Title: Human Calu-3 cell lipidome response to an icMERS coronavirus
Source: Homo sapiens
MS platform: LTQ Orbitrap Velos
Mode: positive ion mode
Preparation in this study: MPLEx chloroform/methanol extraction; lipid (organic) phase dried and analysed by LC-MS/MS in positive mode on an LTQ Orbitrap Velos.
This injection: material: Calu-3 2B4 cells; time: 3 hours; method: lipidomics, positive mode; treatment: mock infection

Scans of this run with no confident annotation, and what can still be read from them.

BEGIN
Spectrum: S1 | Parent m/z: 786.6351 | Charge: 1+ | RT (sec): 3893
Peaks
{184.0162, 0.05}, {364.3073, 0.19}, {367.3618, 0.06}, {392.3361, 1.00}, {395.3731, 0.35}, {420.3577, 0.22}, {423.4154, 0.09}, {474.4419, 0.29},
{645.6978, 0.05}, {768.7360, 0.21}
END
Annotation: The ion is C45H89NO7P+. This scan alone may not settle the call.

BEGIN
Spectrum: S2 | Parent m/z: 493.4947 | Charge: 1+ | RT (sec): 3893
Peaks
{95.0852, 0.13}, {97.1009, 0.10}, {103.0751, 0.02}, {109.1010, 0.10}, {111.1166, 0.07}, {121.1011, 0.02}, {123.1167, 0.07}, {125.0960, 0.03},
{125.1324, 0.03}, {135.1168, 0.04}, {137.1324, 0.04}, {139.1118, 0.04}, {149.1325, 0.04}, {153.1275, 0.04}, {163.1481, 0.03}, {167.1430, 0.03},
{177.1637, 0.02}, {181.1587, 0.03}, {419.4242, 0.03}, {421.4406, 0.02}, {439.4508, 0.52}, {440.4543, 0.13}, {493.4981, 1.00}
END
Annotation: Best ion formula, uncertain: C33H65O2+. This scan alone may not settle the call. (p = 0.71).
Peak formulas, by exact mass: 95.0852 C7H11+; 97.1009 C7H13+; 103.0751 C5H11O2+; 109.1010 C8H13+; 111.1166 C8H15+; 121.1011 C9H13+; 123.1167 C9H15+; 125.0960 C8H13O+; 125.1324 C9H17+; 135.1168 C10H15+; 137.1324 C10H17+; 139.1118 C9H15O+; 149.1325 C11H17+; 153.1275 C10H17O+; 163.1481 C12H19+; 167.1430 C11H19O+; 177.1637 C13H21+; 181.1587 C12H21O+; 419.4242 C29H55O+ (C4H10O lost); 421.4406 C29H57O+ (C4H8O lost); 439.4508 C29H59O2+ (C4H6 lost); 493.4981 precursor

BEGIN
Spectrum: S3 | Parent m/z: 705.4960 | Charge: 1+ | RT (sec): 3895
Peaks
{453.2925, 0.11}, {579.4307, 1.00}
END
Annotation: Best ion formula, uncertain: C45H70O4P+. This scan alone may not settle the call. (p = 0.71).
Chance of each structure for C45H69O4P [M+H]+: tris(4-nonylphenyl) phosphate, CCCCCCCCCc1ccc(OP(=O)(Oc2ccc(CCCCCCCCC)cc2)Oc2ccc(CCCCCCCCC)cc2)cc1 0.05; tris(2-nonylphenyl) phosphate, CCCCCCCCCc1ccccc1OP(=O)(Oc1ccccc1CCCCCCCCC)Oc1ccccc1CCCCCCCCC 0.05; not listed 0.90

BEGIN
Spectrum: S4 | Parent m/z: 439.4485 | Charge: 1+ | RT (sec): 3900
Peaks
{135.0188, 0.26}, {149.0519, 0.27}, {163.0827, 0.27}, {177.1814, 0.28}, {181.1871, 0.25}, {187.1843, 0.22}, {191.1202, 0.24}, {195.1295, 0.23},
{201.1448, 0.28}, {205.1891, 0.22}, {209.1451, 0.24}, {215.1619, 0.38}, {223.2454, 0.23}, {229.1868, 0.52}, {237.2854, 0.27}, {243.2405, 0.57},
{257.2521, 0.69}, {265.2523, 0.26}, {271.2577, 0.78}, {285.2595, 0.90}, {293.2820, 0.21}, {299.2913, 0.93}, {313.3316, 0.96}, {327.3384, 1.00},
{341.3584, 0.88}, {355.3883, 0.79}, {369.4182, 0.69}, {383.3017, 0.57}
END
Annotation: Best ion formula, uncertain: C29H59O2+. This scan alone may not settle the call. Some main peaks are unassigned, so the spectrum may be mixed.

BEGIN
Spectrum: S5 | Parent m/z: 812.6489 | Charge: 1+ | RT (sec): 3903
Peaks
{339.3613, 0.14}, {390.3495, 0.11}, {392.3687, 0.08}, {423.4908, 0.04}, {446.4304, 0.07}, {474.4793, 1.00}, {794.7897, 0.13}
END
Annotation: Likely formula C47H90NO7P ([M+H]+, ion C47H91NO7P+). Class: Glycerophospholipids. This scan alone may not settle the call. (p = 0.92).
Peak formulas, by exact mass: 339.3613 C23H47O+; 423.4908 C30H63+

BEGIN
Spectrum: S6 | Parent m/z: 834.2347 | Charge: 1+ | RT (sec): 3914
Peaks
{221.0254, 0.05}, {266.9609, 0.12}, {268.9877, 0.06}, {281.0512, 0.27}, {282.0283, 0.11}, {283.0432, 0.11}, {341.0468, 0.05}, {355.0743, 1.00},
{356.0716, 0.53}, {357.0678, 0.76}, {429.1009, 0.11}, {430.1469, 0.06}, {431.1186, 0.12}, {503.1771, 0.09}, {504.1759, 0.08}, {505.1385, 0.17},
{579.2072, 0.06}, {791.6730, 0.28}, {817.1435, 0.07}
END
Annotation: Likely siloxane background ion. This scan alone may not settle the call. (p = 0.93)

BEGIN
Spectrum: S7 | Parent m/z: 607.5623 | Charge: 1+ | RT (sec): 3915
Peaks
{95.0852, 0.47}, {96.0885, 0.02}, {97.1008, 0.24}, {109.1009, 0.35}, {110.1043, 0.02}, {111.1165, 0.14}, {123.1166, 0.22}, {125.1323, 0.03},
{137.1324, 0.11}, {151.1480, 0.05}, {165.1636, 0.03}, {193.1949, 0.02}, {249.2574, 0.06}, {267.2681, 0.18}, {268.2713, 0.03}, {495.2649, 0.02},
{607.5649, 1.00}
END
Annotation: The ion is C39H75O4+. (p = 1.00).
Peak formulas, by exact mass: 95.0852 C7H11+; 97.1008 C7H13+; 109.1009 C8H13+; 111.1165 C8H15+; 123.1166 C9H15+; 125.1323 C9H17+; 137.1324 C10H17+; 151.1480 C11H19+; 165.1636 C12H21+; 193.1949 C14H25+; 249.2574 C18H33+; 267.2681 C18H35O+; 607.5649 precursor

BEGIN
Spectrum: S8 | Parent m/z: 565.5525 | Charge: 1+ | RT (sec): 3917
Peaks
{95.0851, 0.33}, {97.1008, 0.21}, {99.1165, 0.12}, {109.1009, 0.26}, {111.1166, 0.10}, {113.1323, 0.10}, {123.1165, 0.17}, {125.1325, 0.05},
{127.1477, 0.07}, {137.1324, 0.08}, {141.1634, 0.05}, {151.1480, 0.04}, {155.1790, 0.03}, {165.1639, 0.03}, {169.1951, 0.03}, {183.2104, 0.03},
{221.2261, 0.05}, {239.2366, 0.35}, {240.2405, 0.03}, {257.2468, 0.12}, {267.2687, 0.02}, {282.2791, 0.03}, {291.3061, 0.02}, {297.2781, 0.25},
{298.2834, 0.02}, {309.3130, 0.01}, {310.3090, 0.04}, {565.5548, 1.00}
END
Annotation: Best ion formula, uncertain: C37H73O3+. This ion alone may not settle the call. (p = 0.63).
Peak formulas, by exact mass: 95.0851 C7H11+; 97.1008 C7H13+; 99.1165 C7H15+; 109.1009 C8H13+; 111.1166 C8H15+; 113.1323 C8H17+; 123.1165 C9H15+; 125.1325 C9H17+; 127.1477 C9H19+; 137.1324 C10H17+; 141.1634 C10H21+; 151.1480 C11H19+; 155.1790 C11H23+; 165.1639 C12H21+; 169.1951 C12H25+; 183.2104 C13H27+; 221.2261 C16H29+; 239.2366 C16H31O+; 257.2468 C16H33O2+; 267.2687 C18H35O+; 297.2781 C19H37O2+; 565.5548 precursor

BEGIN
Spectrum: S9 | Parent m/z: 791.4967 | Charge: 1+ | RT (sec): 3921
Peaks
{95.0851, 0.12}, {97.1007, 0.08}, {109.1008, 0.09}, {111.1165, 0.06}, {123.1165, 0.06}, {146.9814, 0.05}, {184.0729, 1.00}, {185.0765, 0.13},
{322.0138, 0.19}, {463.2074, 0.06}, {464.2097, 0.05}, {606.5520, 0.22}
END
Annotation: Low-mass fragments fit 123.1165 C9H15+, 111.1165 C8H15+, 109.1008 C8H13+, 97.1007 C7H13+, 95.0851 C7H11+.

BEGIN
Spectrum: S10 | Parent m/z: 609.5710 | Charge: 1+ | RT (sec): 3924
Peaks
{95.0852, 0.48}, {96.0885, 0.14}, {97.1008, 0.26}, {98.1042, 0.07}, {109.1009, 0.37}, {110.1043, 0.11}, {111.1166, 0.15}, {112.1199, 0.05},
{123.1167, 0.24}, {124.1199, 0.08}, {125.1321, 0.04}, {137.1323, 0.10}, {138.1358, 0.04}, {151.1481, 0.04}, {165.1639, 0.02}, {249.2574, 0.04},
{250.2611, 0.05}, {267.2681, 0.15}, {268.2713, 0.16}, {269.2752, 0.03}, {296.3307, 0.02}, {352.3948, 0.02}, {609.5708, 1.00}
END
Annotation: Low-mass fragments fit 151.1481 C11H19+, 137.1323 C10H17+, 125.1321 C9H17+, 123.1167 C9H15+, 111.1166 C8H15+, 109.1009 C8H13+, 97.1008 C7H13+, 95.0852 C7H11+.

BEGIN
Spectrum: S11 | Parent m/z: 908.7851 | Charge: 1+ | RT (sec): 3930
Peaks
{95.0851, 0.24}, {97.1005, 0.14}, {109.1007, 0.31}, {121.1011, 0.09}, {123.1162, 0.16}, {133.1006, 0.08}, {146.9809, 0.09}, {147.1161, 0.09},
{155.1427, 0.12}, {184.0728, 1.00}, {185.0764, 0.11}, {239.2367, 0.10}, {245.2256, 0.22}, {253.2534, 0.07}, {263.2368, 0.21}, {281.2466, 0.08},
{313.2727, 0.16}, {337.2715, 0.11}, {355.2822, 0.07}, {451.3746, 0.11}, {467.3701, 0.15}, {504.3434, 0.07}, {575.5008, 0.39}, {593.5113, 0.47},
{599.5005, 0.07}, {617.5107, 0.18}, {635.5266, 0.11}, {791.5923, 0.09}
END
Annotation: Low-mass fragments fit 155.1427 C10H19O+, 147.1161 C11H15+, 133.1006 C10H13+, 123.1162 C9H15+, 121.1011 C9H13+, 109.1007 C8H13+, 97.1005 C7H13+, 95.0851 C7H11+.

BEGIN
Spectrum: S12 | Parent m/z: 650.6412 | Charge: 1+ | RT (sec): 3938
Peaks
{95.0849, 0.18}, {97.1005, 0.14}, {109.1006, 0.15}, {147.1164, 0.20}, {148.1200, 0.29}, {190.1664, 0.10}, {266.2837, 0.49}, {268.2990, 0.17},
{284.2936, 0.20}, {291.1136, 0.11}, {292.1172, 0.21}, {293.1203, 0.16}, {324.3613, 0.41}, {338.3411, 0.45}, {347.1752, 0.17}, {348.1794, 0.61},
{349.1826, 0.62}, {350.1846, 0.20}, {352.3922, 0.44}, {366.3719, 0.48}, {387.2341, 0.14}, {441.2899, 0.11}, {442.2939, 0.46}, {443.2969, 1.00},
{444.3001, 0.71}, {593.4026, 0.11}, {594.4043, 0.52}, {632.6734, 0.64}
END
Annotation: Best ion formula, uncertain: C42H84NO3+.

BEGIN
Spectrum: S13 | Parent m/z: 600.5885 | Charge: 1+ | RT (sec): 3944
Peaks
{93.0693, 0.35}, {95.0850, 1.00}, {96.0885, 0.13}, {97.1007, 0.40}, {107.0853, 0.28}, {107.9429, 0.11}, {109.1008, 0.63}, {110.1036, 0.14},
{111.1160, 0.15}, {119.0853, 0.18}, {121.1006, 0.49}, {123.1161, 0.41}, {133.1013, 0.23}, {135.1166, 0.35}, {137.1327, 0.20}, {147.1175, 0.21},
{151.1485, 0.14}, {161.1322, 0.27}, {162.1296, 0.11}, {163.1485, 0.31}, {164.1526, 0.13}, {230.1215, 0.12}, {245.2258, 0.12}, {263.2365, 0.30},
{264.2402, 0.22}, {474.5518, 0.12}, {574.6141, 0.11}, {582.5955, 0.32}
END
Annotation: Best ion formula, uncertain: C37H78NO4+. This scan alone may not settle the call. (p = 0.73).
Peak formulas, by exact mass: 93.0693 C7H9+; 95.0850 C7H11+; 97.1007 C7H13+; 107.0853 C8H11+; 109.1008 C8H13+; 111.1160 C8H15+; 119.0853 C9H11+; 121.1006 C9H13+; 123.1161 C9H15+; 133.1013 C10H13+; 135.1166 C10H15+; 137.1327 C10H17+; 147.1175 C11H15+; 151.1485 C11H19+; 161.1322 C12H17+; 163.1485 C12H19+; 245.2258 C18H29+; 263.2365 C18H31O+

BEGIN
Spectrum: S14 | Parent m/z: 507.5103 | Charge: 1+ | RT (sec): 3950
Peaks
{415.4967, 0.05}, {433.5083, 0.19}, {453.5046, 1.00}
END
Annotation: Best ion formula, uncertain: C34H67O2+. This scan alone may not settle the call.

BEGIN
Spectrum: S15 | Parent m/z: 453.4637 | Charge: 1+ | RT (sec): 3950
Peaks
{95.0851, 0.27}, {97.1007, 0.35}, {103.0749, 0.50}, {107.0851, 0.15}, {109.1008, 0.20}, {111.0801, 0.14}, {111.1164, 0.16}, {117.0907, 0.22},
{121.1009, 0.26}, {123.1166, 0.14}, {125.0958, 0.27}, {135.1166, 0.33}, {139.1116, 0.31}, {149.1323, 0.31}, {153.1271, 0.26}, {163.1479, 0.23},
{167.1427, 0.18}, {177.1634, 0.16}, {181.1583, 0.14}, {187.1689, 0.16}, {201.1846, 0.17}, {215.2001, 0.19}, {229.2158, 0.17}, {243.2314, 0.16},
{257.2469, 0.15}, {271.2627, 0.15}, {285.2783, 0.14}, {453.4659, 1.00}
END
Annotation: Tentatively methyl nonacosanoate, CCCCCCCCCCCCCCCCCCCCCCCCCCCCC(=O)OC or a related isomer (C30H60O2, [M+H]+). Class: Fatty Acyls. (p = 0.51).
Chance of each structure for C30H60O2 [M+H]+: methyl nonacosanoate, CCCCCCCCCCCCCCCCCCCCCCCCCCCCC(=O)OC 0.37; ethyl octacosanoate, CCCCCCCCCCCCCCCCCCCCCCCCCCCC(=O)OCC 0.06; Octyl docosanoate, CCCCCCCCCCCCCCCCCCCCCC(=O)OCCCCCCCC 0.04; not listed 0.53
Peak formulas, by exact mass: 95.0851 C7H11+; 97.1007 C7H13+; 103.0749 C5H11O2+; 107.0851 C8H11+; 109.1008 C8H13+; 111.0801 C7H11O+; 111.1164 C8H15+; 117.0907 C6H13O2+; 121.1009 C9H13+; 123.1166 C9H15+; 125.0958 C8H13O+; 135.1166 C10H15+; 139.1116 C9H15O+; 149.1323 C11H17+; 153.1271 C10H17O+; 163.1479 C12H19+; 167.1427 C11H19O+; 177.1634 C13H21+; 181.1583 C12H21O+; 187.1689 C11H23O2+; 201.1846 C12H25O2+; 215.2001 C13H27O2+; 229.2158 C14H29O2+; 243.2314 C15H31O2+; 257.2469 C16H33O2+; 271.2627 C17H35O2+; 285.2783 C18H37O2+; 453.4659 precursor
